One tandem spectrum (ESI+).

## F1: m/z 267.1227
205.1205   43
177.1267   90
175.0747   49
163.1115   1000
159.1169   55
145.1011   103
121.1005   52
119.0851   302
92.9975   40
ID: Ion formula probably C14H19O5+. Retention 544 s.
Peaks:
177.1267: C12H17O+ (loss of C2H2O4)
175.0747: C11H11O2+ (loss of C3H8O3)
163.1115: C11H15O+ (loss of C3H4O4)
159.1169: C12H15+ (loss of C2H4O5)
145.1011: C11H13+ (loss of C3H6O5)
121.1005: C9H13+ (loss of C5H6O5)
119.0851: C9H11+ (loss of C5H8O5)

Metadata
Organism or sample type: Sorghum bicolor
Instrument: Orbitrap Fusion
Run details: method: HSS T3 reversed-phase LC, positive ESI, Orbitrap Fusion; material: root; strain: accession PI29
Title: Sorghum Root Metabolomics
Tags: Sorghum, root, plant
